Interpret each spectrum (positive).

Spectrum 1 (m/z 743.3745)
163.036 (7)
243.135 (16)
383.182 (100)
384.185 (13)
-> Ion formula probably C42H56NaO10+. Likely class: Naphthopyrans. Estimated probability 0.87. Eluted at 4.7 min.
Assigned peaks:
163.036 = C7H8NaO3+
243.135 = C14H20NaO2+
383.182 = C21H28NaO5+

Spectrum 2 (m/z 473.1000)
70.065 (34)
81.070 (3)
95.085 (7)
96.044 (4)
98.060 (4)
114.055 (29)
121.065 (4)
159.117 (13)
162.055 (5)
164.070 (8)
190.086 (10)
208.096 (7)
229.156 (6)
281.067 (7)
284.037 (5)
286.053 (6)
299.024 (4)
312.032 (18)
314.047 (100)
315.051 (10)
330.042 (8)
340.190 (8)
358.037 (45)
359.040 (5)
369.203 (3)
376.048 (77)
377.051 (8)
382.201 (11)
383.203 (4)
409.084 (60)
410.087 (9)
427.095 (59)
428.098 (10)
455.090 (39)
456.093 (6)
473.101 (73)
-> C22H21N2O8S+; most likely C22H20N2O8S as [M+H]+. No structure assigned. Estimated probability 0.80. Eluted at 4.7 min.
Assigned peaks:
70.065 = C4H8N+
95.085 = C7H11+
96.044 = C5H6NO+
114.055 = C5H8NO2+
121.065 = C8H9O+
159.117 = C12H15+
162.055 = C9H8NO2+
164.070 = C9H10NO2+
190.086 = C11H12NO2+
208.096 = C11H14NO3+
284.037 = C15H10NO3S+
286.053 = C15H12NO3S+
312.032 = C16H10NO4S+
314.047 = C16H12NO4S+
330.042 = C16H12NO5S+
358.037 = C17H12NO6S+
376.048 = C17H14NO7S+
409.084 = C21H17N2O5S+
427.095 = C21H19N2O6S+
455.090 = C22H19N2O7S+
473.101 = C22H21N2O8S+ (precursor)

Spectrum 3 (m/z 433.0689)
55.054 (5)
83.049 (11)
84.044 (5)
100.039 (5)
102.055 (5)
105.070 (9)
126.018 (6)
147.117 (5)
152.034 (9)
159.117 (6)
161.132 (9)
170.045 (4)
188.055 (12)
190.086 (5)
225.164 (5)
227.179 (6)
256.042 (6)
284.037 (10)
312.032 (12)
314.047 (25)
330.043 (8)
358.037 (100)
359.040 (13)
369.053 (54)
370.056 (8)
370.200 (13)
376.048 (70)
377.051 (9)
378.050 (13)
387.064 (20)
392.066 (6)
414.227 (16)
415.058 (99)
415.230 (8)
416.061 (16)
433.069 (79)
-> Ion formula probably C19H17N2O8S+. This scan alone may not settle the call. Estimated probability 0.73. Eluted at 4.6 min.
Assigned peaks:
55.054 = C4H7+
83.049 = C5H7O+
84.044 = C4H6NO+
100.039 = C4H6NO2+
102.055 = C4H8NO2+
105.070 = C8H9+
126.018 = C5H4NO3+
152.034 = C7H6NO3+
188.055 = C7H10NO5+
190.086 = C11H12NO2+
256.042 = C14H10NO2S+
284.037 = C15H10NO3S+
312.032 = C16H10NO4S+
314.047 = C16H12NO4S+
330.043 = C16H12NO5S+
358.037 = C17H12NO6S+
369.053 = C18H13N2O5S+
376.048 = C17H14NO7S+
387.064 = C18H15N2O6S+
415.058 = C19H15N2O7S+
433.069 = C19H17N2O8S+ (precursor)

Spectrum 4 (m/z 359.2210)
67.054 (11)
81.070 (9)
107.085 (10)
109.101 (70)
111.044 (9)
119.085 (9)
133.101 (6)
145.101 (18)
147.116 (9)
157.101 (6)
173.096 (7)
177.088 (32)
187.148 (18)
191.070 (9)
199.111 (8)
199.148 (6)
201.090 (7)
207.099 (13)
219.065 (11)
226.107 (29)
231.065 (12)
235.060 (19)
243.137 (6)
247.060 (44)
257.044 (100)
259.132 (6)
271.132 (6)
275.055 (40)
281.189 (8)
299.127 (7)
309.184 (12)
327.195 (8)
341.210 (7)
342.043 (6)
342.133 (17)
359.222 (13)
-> The ion is C22H31O4+. Some main peaks are unassigned, so the spectrum may be mixed. Eluted at 4.5 min.

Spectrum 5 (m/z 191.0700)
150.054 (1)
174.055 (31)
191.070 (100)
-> Ion formula probably C11H11O3+. This scan alone may not settle the call. Eluted at 4.5 min.

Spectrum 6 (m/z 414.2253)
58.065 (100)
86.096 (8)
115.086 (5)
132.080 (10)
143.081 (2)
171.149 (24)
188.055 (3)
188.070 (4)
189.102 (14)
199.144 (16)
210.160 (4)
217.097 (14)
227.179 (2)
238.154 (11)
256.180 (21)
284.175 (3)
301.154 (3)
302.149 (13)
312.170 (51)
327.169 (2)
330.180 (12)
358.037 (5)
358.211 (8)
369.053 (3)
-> Low-mass fragments fit 171.149 C9H19N2O+, 132.080 C9H10N+, 115.086 C5H11N2O+, 86.096 C5H12N+, 58.065 C3H8N+. Eluted at 4.5 min.

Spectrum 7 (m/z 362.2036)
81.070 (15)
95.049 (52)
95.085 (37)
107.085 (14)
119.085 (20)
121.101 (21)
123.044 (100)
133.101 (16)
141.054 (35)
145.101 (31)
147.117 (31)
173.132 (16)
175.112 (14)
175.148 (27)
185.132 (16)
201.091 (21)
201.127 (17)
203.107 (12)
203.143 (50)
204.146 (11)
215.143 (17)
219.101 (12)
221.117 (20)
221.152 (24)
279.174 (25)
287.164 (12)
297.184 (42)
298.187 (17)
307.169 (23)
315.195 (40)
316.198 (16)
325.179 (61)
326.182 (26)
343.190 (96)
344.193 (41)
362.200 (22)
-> The ion is C21H29O5+. What was isolated is the M+1 isotope of that ion. Estimated probability 0.90. Eluted at 4.7 min.

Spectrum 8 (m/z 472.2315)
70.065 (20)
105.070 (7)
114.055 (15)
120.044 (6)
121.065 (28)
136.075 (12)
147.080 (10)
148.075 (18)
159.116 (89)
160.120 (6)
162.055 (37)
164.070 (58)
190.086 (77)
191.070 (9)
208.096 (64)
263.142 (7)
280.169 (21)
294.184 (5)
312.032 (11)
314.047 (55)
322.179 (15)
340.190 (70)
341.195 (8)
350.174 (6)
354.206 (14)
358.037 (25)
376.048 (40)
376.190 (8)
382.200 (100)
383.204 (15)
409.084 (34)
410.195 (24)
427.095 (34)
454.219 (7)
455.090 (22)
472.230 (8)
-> Ion formula probably C26H34NO7+. Estimated probability 0.56. Eluted at 4.6 min.
Assigned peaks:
70.065 = C4H8N+
105.070 = C8H9+
114.055 = C5H8NO2+
120.044 = C7H6NO+
121.065 = C8H9O+
136.075 = C8H10NO+
147.080 = C10H11O+
148.075 = C9H10NO+
159.116 = C12H15+
162.055 = C9H8NO2+
164.070 = C9H10NO2+
190.086 = C11H12NO2+
191.070 = C11H11O3+
208.096 = C11H14NO3+
263.142 = C19H19O+
280.169 = C19H22NO+
294.184 = C20H24NO+
322.179 = C21H24NO2+
340.190 = C21H26NO3+
350.174 = C22H24NO3+
354.206 = C22H28NO3+
376.190 = C24H26NO3+
382.200 = C23H28NO4+
410.195 = C24H28NO5+
472.230 = C26H34NO7+ (precursor)

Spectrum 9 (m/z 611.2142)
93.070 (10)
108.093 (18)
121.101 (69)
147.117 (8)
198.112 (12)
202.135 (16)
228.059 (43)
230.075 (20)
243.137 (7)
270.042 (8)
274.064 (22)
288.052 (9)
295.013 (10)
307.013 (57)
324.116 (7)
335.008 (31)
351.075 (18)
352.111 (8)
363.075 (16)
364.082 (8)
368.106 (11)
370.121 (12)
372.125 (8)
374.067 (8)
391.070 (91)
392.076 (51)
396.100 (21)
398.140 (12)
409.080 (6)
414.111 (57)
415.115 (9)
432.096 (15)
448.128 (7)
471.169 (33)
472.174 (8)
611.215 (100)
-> Low-mass fragments fit 147.117 C11H15+, 121.101 C9H13+, 93.070 C7H9+. Eluted at 4.7 min.

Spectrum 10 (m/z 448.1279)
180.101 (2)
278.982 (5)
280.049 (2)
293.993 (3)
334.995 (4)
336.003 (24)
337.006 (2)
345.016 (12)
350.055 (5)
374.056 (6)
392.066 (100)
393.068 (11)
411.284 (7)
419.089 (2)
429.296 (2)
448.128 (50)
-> Reads as metal adduct ion. Estimated probability 0.50. Eluted at 4.7 min.

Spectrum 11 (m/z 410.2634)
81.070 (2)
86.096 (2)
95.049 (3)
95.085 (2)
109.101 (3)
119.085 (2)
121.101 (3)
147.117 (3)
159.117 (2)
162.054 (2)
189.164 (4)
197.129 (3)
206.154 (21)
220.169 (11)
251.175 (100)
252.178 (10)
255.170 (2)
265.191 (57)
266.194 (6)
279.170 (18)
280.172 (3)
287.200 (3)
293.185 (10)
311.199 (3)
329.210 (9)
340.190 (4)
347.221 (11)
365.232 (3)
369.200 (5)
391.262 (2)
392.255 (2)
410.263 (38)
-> Candidate ion formulas, none certain: C21H36N3O5+ (score 0.33, explains 81%). Eluted at 4.6 min.

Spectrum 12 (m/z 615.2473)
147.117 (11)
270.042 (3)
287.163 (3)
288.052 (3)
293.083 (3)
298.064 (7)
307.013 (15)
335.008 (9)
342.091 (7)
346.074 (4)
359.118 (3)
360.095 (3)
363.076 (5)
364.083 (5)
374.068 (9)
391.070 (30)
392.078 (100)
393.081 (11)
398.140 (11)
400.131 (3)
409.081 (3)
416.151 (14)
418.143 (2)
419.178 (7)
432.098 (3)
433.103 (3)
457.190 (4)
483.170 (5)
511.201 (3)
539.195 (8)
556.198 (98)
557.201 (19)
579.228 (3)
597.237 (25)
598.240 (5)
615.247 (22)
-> Neutral losses: H2O to 597.237. Low-mass fragments fit 147.117 C11H15+. Candidate ion formulas, none certain: C38H35N2O6+ (score 0.31, explains 87%); C30H39N4O8S+ (score 0.21, explains 92%). Eluted at 4.5 min.

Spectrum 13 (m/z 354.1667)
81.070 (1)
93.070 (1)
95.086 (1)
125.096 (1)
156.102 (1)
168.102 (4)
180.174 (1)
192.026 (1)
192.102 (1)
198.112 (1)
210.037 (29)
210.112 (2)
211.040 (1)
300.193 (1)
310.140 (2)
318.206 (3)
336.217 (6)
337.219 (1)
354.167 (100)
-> Ion formula probably C19H25NNaO4+. This ion alone may not settle the call. Eluted at 4.6 min.

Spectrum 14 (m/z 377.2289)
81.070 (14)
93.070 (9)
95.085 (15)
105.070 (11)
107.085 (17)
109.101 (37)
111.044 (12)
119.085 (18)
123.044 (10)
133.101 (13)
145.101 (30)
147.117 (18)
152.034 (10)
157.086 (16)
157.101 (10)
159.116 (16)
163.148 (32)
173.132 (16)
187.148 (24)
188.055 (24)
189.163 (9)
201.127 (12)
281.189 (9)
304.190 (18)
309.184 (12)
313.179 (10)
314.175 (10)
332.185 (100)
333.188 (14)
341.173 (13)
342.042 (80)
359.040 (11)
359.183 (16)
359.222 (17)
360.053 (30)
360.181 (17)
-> Ion formula probably C20H34NaO5+. This ion alone may not settle the call. Eluted at 4.6 min.

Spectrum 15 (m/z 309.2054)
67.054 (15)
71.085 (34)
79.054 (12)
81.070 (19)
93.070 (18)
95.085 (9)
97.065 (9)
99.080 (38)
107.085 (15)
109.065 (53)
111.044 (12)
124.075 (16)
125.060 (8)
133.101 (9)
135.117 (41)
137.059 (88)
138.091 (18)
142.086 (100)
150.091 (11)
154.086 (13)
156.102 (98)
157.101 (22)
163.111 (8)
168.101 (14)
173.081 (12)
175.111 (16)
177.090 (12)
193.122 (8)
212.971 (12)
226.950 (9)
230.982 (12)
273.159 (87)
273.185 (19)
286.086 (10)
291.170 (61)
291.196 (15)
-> Ion formula probably C18H29O4+. Eluted at 4.6 min.

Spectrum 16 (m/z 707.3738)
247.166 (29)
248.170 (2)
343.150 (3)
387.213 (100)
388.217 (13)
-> Candidate ion formulas, none certain: C39H56NaO10+ (score 0.17, explains 94%). Eluted at 4.5 min.

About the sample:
Species: Alternaria
Acquired on: Q Exactive
Method: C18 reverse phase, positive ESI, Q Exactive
Material: fungal culture extract
Extract: ethyl acetate
Time: 3 weeks
Data set: Chemical and Genetic Fungal Diversity
Accession: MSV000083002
